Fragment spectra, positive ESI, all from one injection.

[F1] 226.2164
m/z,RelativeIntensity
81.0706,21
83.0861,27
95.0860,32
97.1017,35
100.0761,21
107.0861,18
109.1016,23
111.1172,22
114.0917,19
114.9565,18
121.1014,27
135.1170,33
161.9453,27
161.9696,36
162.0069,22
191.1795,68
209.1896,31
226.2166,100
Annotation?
Tentatively the lipid FA 14:1 amide (C14H27NO, [M+H]+). Elutes at 6.1 min.
Peak formulas, by exact mass: 81.0706: C6H9+; 83.0861: C6H11+; 95.0860: C7H11+; 97.1017: C7H13+; 100.0761: C5H10NO+; 107.0861: C8H11+; 109.1016: C8H13+; 111.1172: C8H15+; 114.0917: C6H12NO+; 191.1795: C14H23+ (H2O + NH3 lost); 209.1896: C14H25O+ (NH3 lost); 226.2166: C14H28NO+ (precursor)

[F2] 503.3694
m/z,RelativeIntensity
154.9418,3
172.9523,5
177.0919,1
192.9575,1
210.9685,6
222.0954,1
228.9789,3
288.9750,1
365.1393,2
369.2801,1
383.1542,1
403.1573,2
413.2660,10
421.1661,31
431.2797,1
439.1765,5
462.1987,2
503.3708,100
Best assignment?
Tentative composition C29H52NaO5+. This ion alone may not settle the call. Elutes at 5.5 min.

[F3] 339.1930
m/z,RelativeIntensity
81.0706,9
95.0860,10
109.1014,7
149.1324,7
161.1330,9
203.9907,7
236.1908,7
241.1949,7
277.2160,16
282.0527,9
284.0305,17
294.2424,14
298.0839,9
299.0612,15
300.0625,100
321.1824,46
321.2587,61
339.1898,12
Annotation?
The ion is C20H28NaO3+. This scan alone may not settle the call. Elutes at 5.9 min.

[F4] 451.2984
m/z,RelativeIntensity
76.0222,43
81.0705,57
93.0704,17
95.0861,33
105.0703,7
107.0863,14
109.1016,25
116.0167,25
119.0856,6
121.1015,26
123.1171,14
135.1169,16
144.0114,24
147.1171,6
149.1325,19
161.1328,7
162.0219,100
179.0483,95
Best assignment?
C25H43N2O3S+; most likely C25H42N2O3S as [M+H]+. No structure assigned. Likely class: Carboxylic acids and derivatives. Elutes at 5.6 min.
Structure candidates for C25H42N2O3S [M+H]+, most likely first: S-[(2E,6E,10E)-geranylgeranyl]-cysteinylglycine, CC(C)=CCCC(C)=CCCC(C)=CCCC(C)=CCSCC(N)C(=O)NCC(=O)O (47%); none of these (53%)
Peak formulas, by exact mass: 76.0222: C2H6NS+; 81.0705: C6H9+; 93.0704: C7H9+; 95.0861: C7H11+; 105.0703: C8H9+; 107.0863: C8H11+; 109.1016: C8H13+; 116.0167: C4H6NOS+; 119.0856: C9H11+; 123.1171: C9H15+; 135.1169: C10H15+; 144.0114: C5H6NO2S+; 147.1171: C11H15+; 149.1325: C11H17+; 161.1328: C12H17+; 162.0219: C5H8NO3S+

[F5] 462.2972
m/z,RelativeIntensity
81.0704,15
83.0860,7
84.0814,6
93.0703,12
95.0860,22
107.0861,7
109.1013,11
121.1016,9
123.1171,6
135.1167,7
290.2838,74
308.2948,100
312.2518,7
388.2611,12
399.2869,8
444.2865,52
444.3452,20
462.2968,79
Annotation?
Probably LPE O-18:3, C23H44NO6P, as [M+H]+. Elutes at 6.0 min.
Peak formulas, by exact mass: 81.0704: C6H9+; 83.0860: C6H11+; 84.0814: C5H10N+; 93.0703: C7H9+; 95.0860: C7H11+; 107.0861: C8H11+; 109.1013: C8H13+; 123.1171: C9H15+; 135.1167: C10H15+; 290.2838: C20H36N+; 308.2948: C20H38NO+; 388.2611: C20H39NO4P+ (C3H6O2 lost); 444.2865: C23H43NO5P+ (H2O lost); 462.2968: C23H45NO6P+ (precursor)

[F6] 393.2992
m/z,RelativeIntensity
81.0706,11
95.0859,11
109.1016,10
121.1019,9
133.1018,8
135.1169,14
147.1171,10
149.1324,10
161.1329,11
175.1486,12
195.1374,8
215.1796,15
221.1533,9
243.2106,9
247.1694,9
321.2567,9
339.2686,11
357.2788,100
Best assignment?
[M+H]+ of C24H40O4; probably Deoxycholic acid, CC(CCC(=O)O)C1CCC2C3CCC4CC(O)CCC4(C)C3CC(O)C12C or a near isomer. Likely class: Steroids and steroid derivatives. Elutes at 5.8 min.
Structure candidates for C24H40O4 [M+H]+, most likely first: Deoxycholic acid, CC(CCC(=O)O)C1CCC2C3CCC4CC(O)CCC4(C)C3CC(O)C12C (38%); Hyodeoxycholic acid, CC(CCC(=O)O)C1CCC2C3CC(O)C4CC(O)CCC4(C)C3CCC12C (11%); ChenoDeoxyCholic acid, CC(CCC(=O)O)C1CCC2C3C(O)CC4CC(O)CCC4(C)C3CCC12C (11%); CC(CCC(=O)O)C1CCC2C3CCC4CC(O)CCC4(C)C3C(O)CC12C (4%); none of these (36%)
Peak formulas, by exact mass: 81.0706: C6H9+; 95.0859: C7H11+; 109.1016: C8H13+; 133.1018: C10H13+; 135.1169: C10H15+; 147.1171: C11H15+; 149.1324: C11H17+; 161.1329: C12H17+; 175.1486: C13H19+; 195.1374: C12H19O2+; 215.1796: C16H23+; 221.1533: C14H21O2+; 243.2106: C18H27+; 247.1694: C16H23O2+; 339.2686: C24H35O+ (3 H2O lost); 357.2788: C24H37O2+ (2 H2O lost)

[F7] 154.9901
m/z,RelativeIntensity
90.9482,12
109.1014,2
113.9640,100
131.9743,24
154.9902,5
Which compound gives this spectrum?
Reads as inorganic or metal-containing ion. Elutes at 5.9 min.

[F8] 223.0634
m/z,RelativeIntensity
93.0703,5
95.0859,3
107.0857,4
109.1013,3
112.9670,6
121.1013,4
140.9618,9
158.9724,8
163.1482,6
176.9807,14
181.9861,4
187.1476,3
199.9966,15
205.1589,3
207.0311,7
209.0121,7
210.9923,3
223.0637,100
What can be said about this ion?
Small ions: 107.0857 C8H11+, 95.0859 C7H11+, 93.0703 C7H9+. Elutes at 5.9 min.

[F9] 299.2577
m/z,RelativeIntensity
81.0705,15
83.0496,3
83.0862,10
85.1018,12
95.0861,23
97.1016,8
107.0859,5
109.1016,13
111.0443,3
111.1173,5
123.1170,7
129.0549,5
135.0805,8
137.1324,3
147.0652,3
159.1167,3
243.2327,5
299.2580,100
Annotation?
Tentatively the lipid MG 15:0 (C18H36O4, [M+H-H2O]+). Elutes at 5.6 min.
Peak formulas, by exact mass: 81.0705: C6H9+; 83.0496: C5H7O+; 83.0862: C6H11+; 85.1018: C6H13+; 95.0861: C7H11+; 97.1016: C7H13+; 107.0859: C8H11+; 109.1016: C8H13+; 111.0443: C6H7O2+; 111.1173: C8H15+; 123.1170: C9H15+; 129.0549: C6H9O3+; 135.0805: C9H11O+; 137.1324: C10H17+; 159.1167: C12H15+; 243.2327: C15H31O2+ (C3H4O lost); 299.2580: C18H35O3+ (precursor)

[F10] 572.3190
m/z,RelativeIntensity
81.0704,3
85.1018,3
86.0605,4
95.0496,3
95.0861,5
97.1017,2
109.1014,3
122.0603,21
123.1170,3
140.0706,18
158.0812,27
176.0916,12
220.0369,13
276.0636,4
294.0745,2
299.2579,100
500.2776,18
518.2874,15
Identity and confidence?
Neutral losses: 3 H2O to 518.2874. Small ions: 158.0812 C7H12NO3+, 140.0706 C7H10NO2+, 122.0603 C7H8NO+, 95.0861 C7H11+. Tentative formulas, best first: C25H51NO11P+ (score 0.50, explains 95%); C30H47NNaO8+ (score 0.14, explains 95%). Elutes at 5.6 min.

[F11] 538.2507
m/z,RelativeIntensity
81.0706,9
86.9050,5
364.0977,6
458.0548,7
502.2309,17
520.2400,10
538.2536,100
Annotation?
Tentative composition C30H34F2N3O4+. Elutes at 5.6 min.
Structure candidates for C30H33F2N3O4 [M+H]+, most likely first: CC(C)(O)c1ccc(CN2CCC(c3ccc4ncc(C5CCC(=O)NC5=O)cc4c3F)C(C)(O)C2)cc1F (24%); Cc1cccc(C(F)F)c1Oc1ccc(C(C)(C)O)cc1-c1cn(C)c(=O)c2[nH]c(C(=O)NC(C)(C)C)cc12 (4%); none of these (72%)
Peak formulas, by exact mass: 81.0706: C6H9+; 364.0977: C21H15FNO4+; 502.2309: C30H30F2N3O2+ (2 H2O lost); 520.2400: C30H32F2N3O3+ (H2O lost); 538.2536: C30H34F2N3O4+ (precursor)

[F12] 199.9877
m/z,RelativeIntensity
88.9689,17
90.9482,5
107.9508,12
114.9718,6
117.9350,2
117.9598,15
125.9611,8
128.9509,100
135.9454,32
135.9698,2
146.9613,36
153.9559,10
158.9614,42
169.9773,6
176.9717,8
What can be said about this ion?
Reads as inorganic or metal-containing ion. Elutes at 6.0 min.

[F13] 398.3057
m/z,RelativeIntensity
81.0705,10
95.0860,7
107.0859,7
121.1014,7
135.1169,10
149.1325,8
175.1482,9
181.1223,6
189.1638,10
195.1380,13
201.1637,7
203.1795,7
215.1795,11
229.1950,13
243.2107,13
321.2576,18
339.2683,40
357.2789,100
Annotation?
Tentative composition C26H40NO2+. Elutes at 5.8 min.
Structure candidates for C26H43NO4 [M+H-2H2O]+, most likely first: CC(=O)NC1CC2CC(O)CCC2(C)C2CCC3(C)C(C(C)CCC(=O)O)CCC3C12 (10%); CC(=O)NC1CCC2(C)C(C1)CC(O)C1C2CCC2(C)C(C(C)CCC(=O)O)CCC12 (in silico) (7%); none of these (83%)
Peak formulas, by exact mass: 81.0705: C6H9+; 95.0860: C7H11+; 107.0859: C8H11+; 135.1169: C10H15+; 149.1325: C11H17+; 175.1482: C13H19+; 181.1223: C11H17O2+; 189.1638: C14H21+; 195.1380: C12H19O2+; 201.1637: C15H21+; 203.1795: C15H23+; 215.1795: C16H23+; 229.1950: C17H25+; 243.2107: C18H27+; 321.2576: C24H33+ (C2H7NO2 lost); 339.2683: C24H35O+ (C2H5NO lost); 357.2789: C24H37O2+ (C2H3N lost)

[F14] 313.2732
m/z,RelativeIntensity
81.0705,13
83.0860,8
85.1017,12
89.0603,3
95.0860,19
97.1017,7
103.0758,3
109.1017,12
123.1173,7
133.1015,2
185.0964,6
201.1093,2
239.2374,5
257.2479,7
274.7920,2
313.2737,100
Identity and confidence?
Probably MG 16:0, C19H38O4, as [M+H-H2O]+. Elutes at 5.9 min.
Peak formulas, by exact mass: 81.0705: C6H9+; 83.0860: C6H11+; 85.1017: C6H13+; 95.0860: C7H11+; 97.1017: C7H13+; 103.0758: C5H11O2+; 109.1017: C8H13+; 123.1173: C9H15+; 133.1015: C10H13+; 239.2374: C16H31O+ (C3H6O2 lost); 257.2479: C16H33O2+ (C3H4O lost); 313.2737: C19H37O3+ (precursor)

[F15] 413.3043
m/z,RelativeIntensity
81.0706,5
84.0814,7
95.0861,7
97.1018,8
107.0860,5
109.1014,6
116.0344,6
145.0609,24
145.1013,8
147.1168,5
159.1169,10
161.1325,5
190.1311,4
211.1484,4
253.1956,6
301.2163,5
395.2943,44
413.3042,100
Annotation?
Neutral losses: H2O to 395.2943. Small ions: 161.1325 C12H17+, 159.1169 C12H15+, 147.1168 C11H15+, 145.1013 C11H13+, 145.0609 C5H9N2O3+, 116.0344 C4H6NO3+, 109.1014 C8H13+, 107.0860 C8H11+, 97.1018 C7H13+, 95.0861 C7H11+, 84.0814 C5H10N+. Possible markers: 84.0814 (lysine or pipecolate immonium). Elutes at 6.1 min.

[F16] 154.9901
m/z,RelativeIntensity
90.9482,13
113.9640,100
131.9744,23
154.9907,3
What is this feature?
Reads as inorganic or metal-containing ion. Elutes at 5.5 min.

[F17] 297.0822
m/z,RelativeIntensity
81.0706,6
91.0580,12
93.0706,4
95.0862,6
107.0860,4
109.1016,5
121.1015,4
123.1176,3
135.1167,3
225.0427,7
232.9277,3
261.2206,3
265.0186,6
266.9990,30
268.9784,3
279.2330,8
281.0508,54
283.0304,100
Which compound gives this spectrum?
Probably not a sample metabolite as such: iron adduct ion, FeC10H25O4S+. Elutes at 5.9 min.

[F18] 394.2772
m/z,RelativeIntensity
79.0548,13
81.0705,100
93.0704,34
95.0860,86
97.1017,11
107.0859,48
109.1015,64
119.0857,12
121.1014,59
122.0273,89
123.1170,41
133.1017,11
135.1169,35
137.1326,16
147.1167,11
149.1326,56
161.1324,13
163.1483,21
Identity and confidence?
Tentatively S-geranylgeranyl-cysteine, CC(C)=CCCC(C)=CCCC(C)=CCCC(C)=CCSCC(N)C(=O)O (C23H39NO2S, [M+H]+). Elutes at 5.9 min.
Structure candidates for C23H39NO2S [M+H]+, most likely first: S-geranylgeranyl-cysteine, CC(C)=CCCC(C)=CCCC(C)=CCCC(C)=CCSCC(N)C(=O)O (59%); CC(C)=CCCC(C)=CCC(C=C(C)CCC=C(C)C)SCC(N)C(=O)O (6%); CC(C)=CCCC(C)=CCCC(C)=CCCC(C)=CCNC(CS)C(=O)O (5%); CC(C)=CCCC(C)=CCCC(C)=CCCC(C)=CCOC(=O)C(N)CS (3%); none of these (27%)
Peak formulas, by exact mass: 79.0548: C6H7+; 81.0705: C6H9+; 93.0704: C7H9+; 95.0860: C7H11+; 97.1017: C7H13+; 107.0859: C8H11+; 109.1015: C8H13+; 119.0857: C9H11+; 122.0273: C3H8NO2S+; 123.1170: C9H15+; 133.1017: C10H13+; 135.1169: C10H15+; 137.1326: C10H17+; 147.1167: C11H15+; 149.1326: C11H17+; 161.1324: C12H17+; 163.1483: C12H19+

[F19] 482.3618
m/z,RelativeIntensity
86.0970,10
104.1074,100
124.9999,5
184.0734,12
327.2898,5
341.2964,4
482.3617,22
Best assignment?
Probably LPC O-16:0, C24H52NO6P, as [M+H]+. Elutes at 6.1 min.
Peak formulas, by exact mass: 86.0970: C5H12N+; 104.1074: C5H14NO+; 124.9999: C2H6O4P+; 184.0734: C5H15NO4P+; 327.2898: C20H39O3+; 482.3617: C24H53NO6P+ (precursor)

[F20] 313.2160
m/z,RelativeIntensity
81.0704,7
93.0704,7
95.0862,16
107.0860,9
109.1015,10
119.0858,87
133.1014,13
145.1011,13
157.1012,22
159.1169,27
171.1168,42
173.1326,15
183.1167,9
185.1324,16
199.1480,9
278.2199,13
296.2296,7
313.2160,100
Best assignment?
Tentative composition C21H29O2+. Elutes at 5.6 min.
Peak formulas, by exact mass: 81.0704: C6H9+; 93.0704: C7H9+; 95.0862: C7H11+; 107.0860: C8H11+; 109.1015: C8H13+; 119.0858: C9H11+; 133.1014: C10H13+; 145.1011: C11H13+; 157.1012: C12H13+; 159.1169: C12H15+; 171.1168: C13H15+; 173.1326: C13H17+; 183.1167: C14H15+; 185.1324: C14H17+; 199.1480: C15H19+; 313.2160: C21H29O2+ (precursor)

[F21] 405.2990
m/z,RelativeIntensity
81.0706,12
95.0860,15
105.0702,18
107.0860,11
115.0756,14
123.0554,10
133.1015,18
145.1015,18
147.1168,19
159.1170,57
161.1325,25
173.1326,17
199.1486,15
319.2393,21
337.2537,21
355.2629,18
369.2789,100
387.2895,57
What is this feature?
[M+H]+ of C25H40O4; probably COC(=O)CCC(C)C1CCC2C3CC(=O)C4CC(O)CCC4(C)C3CCC12C or a near isomer. Likely class: Steroids and steroid derivatives. Elutes at 5.6 min.
Structure candidates for C25H40O4 [M+H]+, most likely first: COC(=O)CCC(C)C1CCC2C3CC(=O)C4CC(O)CCC4(C)C3CCC12C (13%); COC(=O)CCC(C)C1CCC2C3C(=O)CC4CC(O)CCC4(C)C3CCC12C (11%); COC(=O)CCC(C)C1CCC2C3CCC4CC(O)CCC4(C)C34OC4CC12C (6%); COC(=O)CCC(C)C1CCC2C3CCC4COC(=O)CCC4(C)C3CCC12C (3%); COC(=O)CCC(C)C1CCC2C3CCC4CC(=O)CCC4(C)C3CC(O)C12C (3%); none of these (64%)
Peak formulas, by exact mass: 81.0706: C6H9+; 95.0860: C7H11+; 105.0702: C8H9+; 107.0860: C8H11+; 115.0756: C6H11O2+; 133.1015: C10H13+; 145.1015: C11H13+; 147.1168: C11H15+; 159.1170: C12H15+; 161.1325: C12H17+; 173.1326: C13H17+; 199.1486: C15H19+; 337.2537: C24H33O+ (CH8O3 lost); 355.2629: C24H35O2+ (CH6O2 lost); 369.2789: C25H37O2+ (2 H2O lost); 387.2895: C25H39O3+ (H2O lost)

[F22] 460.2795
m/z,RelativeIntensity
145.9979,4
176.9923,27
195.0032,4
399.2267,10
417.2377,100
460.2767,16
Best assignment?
Tentatively the lipid LPE O-16:1 (C21H44NO6P, [M+Na]+). Elutes at 6.1 min.
Peak formulas, by exact mass: 145.9979: C2H6NNaO3P+; 176.9923: C3H7NaO5P+; 195.0032: C3H9NaO6P+; 399.2267: C19H37NaO5P+ (C2H7NO lost); 417.2377: C19H39NaO6P+ (C2H5N lost); 460.2767: C21H44NNaO6P+ (precursor)

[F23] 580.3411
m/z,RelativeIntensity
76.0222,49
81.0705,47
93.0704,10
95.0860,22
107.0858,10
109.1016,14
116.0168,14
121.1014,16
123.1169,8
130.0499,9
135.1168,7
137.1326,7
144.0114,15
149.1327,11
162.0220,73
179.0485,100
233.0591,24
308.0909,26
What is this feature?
Tentative composition C30H50N3O6S+. Likely class: Carboxylic acids and derivatives. Elutes at 5.9 min.
Peak formulas, by exact mass: 76.0222: C2H6NS+; 81.0705: C6H9+; 93.0704: C7H9+; 95.0860: C7H11+; 107.0858: C8H11+; 109.1016: C8H13+; 116.0168: C4H6NOS+; 123.1169: C9H15+; 130.0499: C5H8NO3+; 135.1168: C10H15+; 137.1326: C10H17+; 144.0114: C5H6NO2S+; 149.1327: C11H17+; 162.0220: C5H8NO3S+; 308.0909: C10H18N3O6S+

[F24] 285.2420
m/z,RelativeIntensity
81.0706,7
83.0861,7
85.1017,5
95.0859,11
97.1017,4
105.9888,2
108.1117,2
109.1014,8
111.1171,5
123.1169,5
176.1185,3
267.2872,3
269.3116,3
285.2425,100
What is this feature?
Tentatively the lipid MG 14:0 (C17H34O4, [M+H-H2O]+). Elutes at 5.5 min.
Peak formulas, by exact mass: 81.0706: C6H9+; 83.0861: C6H11+; 85.1017: C6H13+; 95.0859: C7H11+; 97.1017: C7H13+; 109.1014: C8H13+; 111.1171: C8H15+; 123.1169: C9H15+; 285.2425: C17H33O3+ (precursor)

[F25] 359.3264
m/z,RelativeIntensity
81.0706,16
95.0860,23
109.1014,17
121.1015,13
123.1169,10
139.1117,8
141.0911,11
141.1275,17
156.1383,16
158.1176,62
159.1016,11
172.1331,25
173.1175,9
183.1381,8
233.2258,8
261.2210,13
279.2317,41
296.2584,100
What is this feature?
Tentative composition C20H43N2O3+. Elutes at 5.5 min.
Peak formulas, by exact mass: 81.0706: C6H9+; 95.0860: C7H11+; 109.1014: C8H13+; 123.1169: C9H15+; 139.1117: C9H15O+; 141.0911: C8H13O2+; 141.1275: C9H17O+; 156.1383: C9H18NO+; 158.1176: C8H16NO2+; 159.1016: C8H15O3+; 172.1331: C9H18NO2+; 173.1175: C9H17O3+; 183.1381: C11H19O2+; 233.2258: C17H29+; 296.2584: C18H34NO2+ (C2H9NO lost)

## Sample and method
Sample origin: Mus musculus
MS platform: Q Exactive
This injection: health: healthy; method: C18 reverse phase, ESI positive, Q Exactive, microflow; material: feces; time: day 33; extract: methanol-water (4:1); diet phase: returned to normal diet; treatment: iron-deficient diet
Data set: 09182020 Mouse diet study microflow
